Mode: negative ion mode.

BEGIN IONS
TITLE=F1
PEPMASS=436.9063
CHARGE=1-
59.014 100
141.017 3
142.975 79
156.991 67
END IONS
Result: Reads as salt cluster ion (C5H7O14PNa5-). Estimated probability 0.85. Observed at 591 s. CE 35.

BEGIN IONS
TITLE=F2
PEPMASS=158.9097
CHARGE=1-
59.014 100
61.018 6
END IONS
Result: Reads as inorganic or metal-containing ion. This scan alone may not settle the call. Estimated probability 0.69. The spectrum may be mixed. Observed at 592 s. CE 35.

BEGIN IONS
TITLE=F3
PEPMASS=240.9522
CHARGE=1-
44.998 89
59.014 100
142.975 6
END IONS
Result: Reads as salt cluster ion (C5H7O6K2-). Estimated probability 0.97. Observed at 592 s. CE 35.

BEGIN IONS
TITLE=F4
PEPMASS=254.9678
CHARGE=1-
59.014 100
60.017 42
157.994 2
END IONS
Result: Reads as salt cluster ion (C4H9O8PK-). Estimated probability 0.96. Observed at 592 s. CE 35.

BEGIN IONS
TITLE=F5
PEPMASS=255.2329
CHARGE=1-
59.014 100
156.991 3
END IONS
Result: Likely formula C16H32O2 ([M-H]-, ion C16H31O2-). Estimated probability 0.94. The spectrum may be mixed. Observed at 594 s. CE 35.
Candidates for C16H32O2 [M-H]-, with the chance of each: 0.30 Palmitic acid, CCCCCCCCCCCCCCCC(=O)O; 0.07 Tetradecyl acetate, CCCCCCCCCCCCCCOC(C)=O; 0.63 not listed
Assigned peaks: 59.014 = C2H3O2- (C14H28 lost)

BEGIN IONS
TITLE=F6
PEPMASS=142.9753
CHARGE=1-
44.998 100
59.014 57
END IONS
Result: Reads as salt cluster ion (C3H4O4K-). Estimated probability 0.97. Observed at 594 s. CE 35.

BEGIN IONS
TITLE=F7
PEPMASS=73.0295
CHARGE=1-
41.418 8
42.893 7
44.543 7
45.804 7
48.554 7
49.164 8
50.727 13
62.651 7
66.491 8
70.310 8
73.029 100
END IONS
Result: Composition C3H5O2-; not identified further. This scan alone may not settle the call. Observed at 594 s. CE 35.

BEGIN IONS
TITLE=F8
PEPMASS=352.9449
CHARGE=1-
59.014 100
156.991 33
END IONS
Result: Reads as salt cluster ion (C6H12O10PK2-). Estimated probability 0.96. Observed at 595 s. CE 35.

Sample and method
Organism or sample type: Homo sapiens
Acquired on: Thermo Orbitrap Fusion Lumos Tribrid
Preparation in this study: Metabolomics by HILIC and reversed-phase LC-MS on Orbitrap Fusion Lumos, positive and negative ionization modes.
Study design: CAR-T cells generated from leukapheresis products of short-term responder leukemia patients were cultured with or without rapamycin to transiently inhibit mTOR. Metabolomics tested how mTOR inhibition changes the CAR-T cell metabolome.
Sample: method: HILIC negative mode; health: leukemia, short-term responder to CD19 CAR T therapy; material: CAR-T cells; treatment: untreated control
Study: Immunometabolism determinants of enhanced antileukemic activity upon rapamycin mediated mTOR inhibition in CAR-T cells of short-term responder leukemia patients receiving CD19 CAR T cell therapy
